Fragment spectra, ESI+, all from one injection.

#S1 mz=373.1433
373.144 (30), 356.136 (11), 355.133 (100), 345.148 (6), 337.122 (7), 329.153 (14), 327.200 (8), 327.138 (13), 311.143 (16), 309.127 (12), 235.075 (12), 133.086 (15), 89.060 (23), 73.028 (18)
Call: Precursor loses H2O to 355.133, CO2 to 329.153, CH2O2 to 327.138, CH2O2 + H2O to 309.127. By mass alone: 133.086 C6H13O3+, 89.060 C4H9O2+, 73.028 C3H5O2+. Commonly read as 89.060 (polyethylene glycol unit), though other structures fit. Observed at 173 s.

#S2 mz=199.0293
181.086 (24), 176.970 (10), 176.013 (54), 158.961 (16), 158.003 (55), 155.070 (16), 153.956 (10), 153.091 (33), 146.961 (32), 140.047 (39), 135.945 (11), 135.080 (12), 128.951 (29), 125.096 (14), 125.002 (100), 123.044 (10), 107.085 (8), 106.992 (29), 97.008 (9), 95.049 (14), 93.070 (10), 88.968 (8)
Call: By mass alone: 123.044 C7H7O2+. Observed at 164 s.

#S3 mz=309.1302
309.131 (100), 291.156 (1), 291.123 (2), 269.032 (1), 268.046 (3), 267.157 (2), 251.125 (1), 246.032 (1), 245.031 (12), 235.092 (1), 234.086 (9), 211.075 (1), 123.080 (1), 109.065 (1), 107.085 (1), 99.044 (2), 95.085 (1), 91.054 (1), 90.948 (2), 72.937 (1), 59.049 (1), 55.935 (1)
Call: Ion formula probably C14H22NaO6+. A better scan would help confirm this. Observed at 174 s.

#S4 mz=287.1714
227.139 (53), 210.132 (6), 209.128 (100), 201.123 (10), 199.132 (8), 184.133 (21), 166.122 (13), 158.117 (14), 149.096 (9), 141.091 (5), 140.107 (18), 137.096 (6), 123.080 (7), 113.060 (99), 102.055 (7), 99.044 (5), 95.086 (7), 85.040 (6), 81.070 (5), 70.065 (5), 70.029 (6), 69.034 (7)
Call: By mass alone: 166.122 C10H16NO+, 158.117 C8H16NO2+, 149.096 C10H13O+, 140.107 C8H14NO+, 137.096 C9H13O+, 123.080 C8H11O+, 113.060 C6H9O2+, 102.055 C4H8NO2+, 95.086 C7H11+, 85.040 C3H5N2O+, 70.029 C3H4NO+, 69.034 C4H5O+. Candidate ion formulas, none certain: C12H23N4O4+ (score 0.14, explains 100%). Observed at 168 s.

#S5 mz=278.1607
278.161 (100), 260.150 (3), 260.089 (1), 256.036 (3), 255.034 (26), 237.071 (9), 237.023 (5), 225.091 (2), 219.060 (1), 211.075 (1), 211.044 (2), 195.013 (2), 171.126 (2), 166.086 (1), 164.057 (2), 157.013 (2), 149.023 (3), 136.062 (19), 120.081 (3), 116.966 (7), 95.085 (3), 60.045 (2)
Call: Precursor loses H2O to 260.150. By mass alone: 164.057 C6H6N5O+, 136.062 C5H6N5+, 120.081 C8H10N+, 95.085 C7H11+, 60.045 C2H6NO+. Commonly read as 136.062 (protonated adenine), though other structures fit. Observed at 172 s.

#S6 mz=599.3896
599.389 (100, precursor), 499.301 (13, C25H43N2O8+), 385.269 (12, C20H37N2O5+), 302.196 (7, C15H28NO5+), 299.204 (4), 298.201 (49, C16H28NO4+), 285.180 (12, C14H25N2O4+), 249.112 (18, C14H17O4+), 245.149 (5, C11H21N2O4+), 242.138 (6, C12H20NO4+), 217.127 (4), 216.123 (91, C10H18NO4+), 202.107 (14, C9H16NO4+), 185.173 (4), 184.169 (75, C11H22NO+), 166.159 (14, C11H20N+), 159.065 (13, C7H11O4+), 123.117 (28, C9H15+), 115.039 (5, C5H7O3+), 102.091 (16, C5H12NO+), 84.081 (37, C5H10N+), 81.070 (6, C6H9+)
Call: Ion formula probably C31H55N2O9+. (p = 0.67). Observed at 164 s.

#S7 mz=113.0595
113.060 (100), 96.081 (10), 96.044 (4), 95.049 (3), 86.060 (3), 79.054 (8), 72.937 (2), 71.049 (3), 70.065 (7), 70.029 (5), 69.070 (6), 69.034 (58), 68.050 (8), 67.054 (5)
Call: By mass alone: 95.049 C6H7O+, 79.054 C6H7+, 71.049 C4H7O+, 70.029 C3H4NO+, 69.070 C5H9+, 69.034 C4H5O+, 68.050 C4H6N+, 67.054 C5H7+. Observed at 174 s.

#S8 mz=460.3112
460.311 (21, precursor), 416.257 (6), 415.253 (48, C18H39O10+ loss of C2H7N), 305.090 (7), 287.080 (11), 231.054 (4), 221.138 (6, C10H21O5+), 177.112 (32, C8H17O4+), 133.086 (83, C6H13O3+), 103.039 (5, C4H7O3+), 89.060 (100, C4H9O2+), 87.044 (7, C4H7O2+)
Call: [M+NH4]+ of C20H42O10; best candidate, uncertain: PEG-10EO, CCOCCOCCOCCOCCOCCOCCOCCOCCOCCO. Likely class: Organooxygen compounds. (p = 0.54). Observed at 169 s.
Structure candidates for C20H42O10 [M+NH4]+, most likely first: PEG-10EO, CCOCCOCCOCCOCCOCCOCCOCCOCCOCCO 0.54 | other 0.46

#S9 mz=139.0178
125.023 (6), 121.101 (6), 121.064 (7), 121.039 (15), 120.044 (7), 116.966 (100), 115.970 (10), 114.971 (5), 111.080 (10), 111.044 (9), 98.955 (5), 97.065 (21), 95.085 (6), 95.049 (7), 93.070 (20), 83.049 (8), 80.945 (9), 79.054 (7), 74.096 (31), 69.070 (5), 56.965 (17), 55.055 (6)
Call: By mass alone: 55.055 C4H7+. Observed at 164 s.

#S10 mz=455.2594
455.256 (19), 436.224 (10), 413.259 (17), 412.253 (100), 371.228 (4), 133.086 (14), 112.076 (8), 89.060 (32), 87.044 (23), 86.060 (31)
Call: Precursor loses HNCO to 412.253. By mass alone: 133.086 C6H13O3+, 112.076 C6H10NO+, 89.060 C4H9O2+, 87.044 C4H7O2+, 86.060 C4H8NO+. Commonly read as 89.060 (polyethylene glycol unit), though other structures fit. Candidate ion formulas, none certain: C19H39N2O10+ (score 0.21, explains 82%). Observed at 163 s.

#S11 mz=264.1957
264.195 (100, precursor), 247.132 (3), 207.099 (11), 193.086 (5), 189.091 (3), 187.112 (2, C13H15O+ loss of C3H11NO), 175.075 (3), 172.133 (23, C9H18NO2+ loss of C7H8), 159.080 (2), 149.023 (4), 147.080 (2, C10H11O+), 123.117 (2, C9H15+), 123.080 (2, C8H11O+), 119.085 (2, C9H11+), 116.070 (3, C5H10NO2+), 111.044 (3, C6H7O2+), 102.091 (3, C5H12NO+), 99.044 (3, C5H7O2+), 91.054 (42, C7H7+), 81.070 (3, C6H9+), 70.065 (3, C4H8N+), 58.065 (5, C3H8N+)
Call: Ion C16H26NO2+, likely [M]+ of C16H26NO2; structure open. (p = 0.83). Observed at 172 s.
Structure candidates for C16H26NO2 [M]+, most likely first: C[N+](C)(CCCCCCC(=O)O)Cc1ccccc1 (in silico) 0.09 | CCCCOC(=O)CC[N+](C)(C)Cc1ccccc1 (in silico) 0.06 | other 0.85

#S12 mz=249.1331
231.122 (54, C11H19O5+ loss of H2O), 214.115 (6), 213.112 (90, C11H17O4+ loss of 2 H2O), 176.100 (4), 175.096 (100, C8H15O4+ loss of C3H6O2), 157.086 (27, C8H13O3+ loss of C3H8O3), 139.075 (8, C8H11O2+), 129.091 (12, C7H13O2+), 111.080 (53, C7H11O+), 95.085 (6, C7H11+), 83.085 (88, C6H11+), 69.070 (11, C5H9+), 55.054 (12, C4H7+)
Call: A weak lead: MG 8:1;O2, C11H20O6, [M+H]+. (p = 0.56). Observed at 173 s.

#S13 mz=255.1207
255.119 (100, precursor), 237.110 (9, C11H18NaO4+ loss of H2O), 219.100 (6), 209.116 (7), 195.099 (70, C9H16NaO3+ loss of C2H4O2), 191.106 (7), 177.091 (5, C11H13O2+ loss of H7NaO3), 153.091 (11, C9H13O2+), 149.096 (5, C10H13O+), 137.096 (8, C9H13O+), 135.080 (7, C9H11O+), 125.096 (5, C8H13O+), 125.059 (5, C7H9O2+), 123.080 (5, C8H11O+), 119.085 (7, C9H11+), 111.080 (6, C7H11O+), 109.065 (6, C7H9O+), 107.085 (7, C8H11+), 99.044 (7, C5H7O2+), 95.085 (6, C7H11+), 93.070 (6, C7H9+), 81.070 (7, C6H9+)
Call: Ion formula probably C11H20NaO5+. (p = 0.74). Observed at 165 s.

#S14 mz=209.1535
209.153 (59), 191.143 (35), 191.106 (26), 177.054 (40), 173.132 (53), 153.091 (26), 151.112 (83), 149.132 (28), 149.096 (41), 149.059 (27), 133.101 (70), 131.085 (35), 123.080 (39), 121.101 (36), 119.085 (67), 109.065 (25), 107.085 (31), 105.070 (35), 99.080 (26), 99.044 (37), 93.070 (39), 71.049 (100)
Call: Precursor loses H2O to 191.143, 2 H2O to 173.132, C4H8 to 153.091, C2H4O2 to 149.132. Candidate ion formulas, none certain: C13H21O2+ (score 0.89, explains 87%). Assuming C13H21O2+: assigned ions: 191.143 C13H19O+, 173.132 C13H17+, 153.091 C9H13O2+, 151.112 C10H15O+, 149.132 C11H17+, 149.096 C10H13O+, 133.101 C10H13+, 131.085 C10H11+, 123.080 C8H11O+, 121.101 C9H13+, 119.085 C9H11+, 109.065 C7H9O+, 107.085 C8H11+, 105.070 C8H9+, 99.080 C6H11O+, 99.044 C5H7O2+, 93.070 C7H9+, 71.049 C4H7O+. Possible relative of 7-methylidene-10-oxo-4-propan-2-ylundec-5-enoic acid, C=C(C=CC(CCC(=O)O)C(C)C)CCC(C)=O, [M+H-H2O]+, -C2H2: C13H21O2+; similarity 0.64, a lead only. Observed at 166 s.

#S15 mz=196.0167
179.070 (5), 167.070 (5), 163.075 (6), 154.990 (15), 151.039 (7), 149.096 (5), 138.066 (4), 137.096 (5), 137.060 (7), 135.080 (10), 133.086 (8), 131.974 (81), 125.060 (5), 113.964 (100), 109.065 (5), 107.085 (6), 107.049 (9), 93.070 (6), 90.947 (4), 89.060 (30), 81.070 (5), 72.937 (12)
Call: Likely iron adduct ion: FeC6H10N3O+. (p = 0.73). Observed at 162 s.

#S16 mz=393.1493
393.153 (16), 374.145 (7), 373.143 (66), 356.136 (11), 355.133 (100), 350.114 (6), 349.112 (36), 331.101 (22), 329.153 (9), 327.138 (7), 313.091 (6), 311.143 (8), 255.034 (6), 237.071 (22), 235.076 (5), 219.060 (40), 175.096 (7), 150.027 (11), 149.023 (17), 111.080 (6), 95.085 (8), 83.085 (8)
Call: Precursor loses HF to 373.143. By mass alone: 111.080 C7H11O+, 95.085 C7H11+, 83.085 C6H11+. Observed at 174 s.

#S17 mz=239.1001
222.073 (76, C9H13NNaO4+ loss of NH3), 221.115 (22), 196.095 (25, C8H15NNaO3+ loss of HNCO), 193.122 (13), 193.086 (16), 179.107 (18), 175.111 (13), 163.075 (23), 161.096 (16), 155.070 (12, C8H11O3+ loss of CH5N2NaO), 133.101 (14), 133.086 (45, C6H13O3+), 123.080 (14, C8H11O+), 111.080 (43, C7H11O+), 109.065 (12, C7H9O+), 105.033 (23, C7H5O+), 99.044 (19, C5H7O2+), 95.086 (12, C7H11+), 95.049 (29, C6H7O+), 93.070 (12, C7H9+), 89.060 (100, C4H9O2+), 59.049 (13, C3H7O+)
Call: Ion C9H16N2NaO4+, likely [M+Na]+ of C9H16N2O4; structure open. This ion alone may not settle the call. (p = 0.90). Observed at 165 s.

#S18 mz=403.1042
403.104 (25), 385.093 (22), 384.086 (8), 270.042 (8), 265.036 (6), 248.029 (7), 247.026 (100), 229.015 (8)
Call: Likely iron adduct ion: FeC16H27O8+. (p = 0.64). Observed at 171 s.

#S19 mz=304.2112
304.212 (41, precursor), 216.131 (7), 215.127 (100, C11H19O4+ loss of C4H11NO), 139.039 (4, C7H7O3+), 125.096 (6, C8H13O+), 113.060 (72, C6H9O2+)
Call: Ion C15H30NO5+, likely [M+NH4]+ of C15H26O5; structure open. A better scan would help confirm this. (p = 0.75). Observed at 167 s.

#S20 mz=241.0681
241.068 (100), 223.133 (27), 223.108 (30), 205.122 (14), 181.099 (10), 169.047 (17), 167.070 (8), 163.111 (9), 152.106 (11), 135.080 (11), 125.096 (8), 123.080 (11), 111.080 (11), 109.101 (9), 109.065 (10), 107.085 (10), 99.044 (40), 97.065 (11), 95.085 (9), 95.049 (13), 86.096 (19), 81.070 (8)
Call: By mass alone: 111.080 C7H11O+, 109.065 C7H9O+, 99.044 C5H7O2+, 97.065 C6H9O+, 95.049 C6H7O+, 81.070 C6H9+. Observed at 162 s.

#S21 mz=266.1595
249.146 (10), 247.132 (5), 232.126 (6), 231.122 (92, C11H19O5+ loss of H2O + NH3), 214.115 (7), 213.112 (100, C11H17O4+ loss of 2 H2O + NH3), 207.100 (8), 193.086 (13), 189.091 (5), 175.096 (76, C8H15O4+ loss of C3H9NO2), 175.075 (7), 157.086 (21, C8H13O3+), 149.023 (6), 147.080 (5, C10H11O+), 139.075 (6, C8H11O2+), 129.091 (8, C7H13O2+), 111.080 (31, C7H11O+), 111.044 (10, C6H7O2+), 99.044 (5, C5H7O2+), 95.049 (5, C6H7O+), 83.085 (37, C6H11+), 72.081 (5)
Call: A weak lead: MG 8:1;O2, C11H20O6, [M+NH4]+. (p = 0.89). Observed at 170 s.

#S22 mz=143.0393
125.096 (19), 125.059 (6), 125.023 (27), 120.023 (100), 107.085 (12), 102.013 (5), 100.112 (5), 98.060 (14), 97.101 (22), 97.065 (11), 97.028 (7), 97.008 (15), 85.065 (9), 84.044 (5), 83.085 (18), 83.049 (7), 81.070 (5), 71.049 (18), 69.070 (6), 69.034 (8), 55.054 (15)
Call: By mass alone: 98.060 C5H8NO+, 97.065 C6H9O+, 83.049 C5H7O+, 81.070 C6H9+, 71.049 C4H7O+, 69.070 C5H9+, 69.034 C4H5O+. Observed at 164 s.

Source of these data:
Source given for the study: built environment
Mass spectrometer: Q Exactive
Sample: extract: 50% ethanol; setting: research building; surface location: stair_handrail; method: C18 positive ESI Q Exactive Plus; material: metal surface swab
Data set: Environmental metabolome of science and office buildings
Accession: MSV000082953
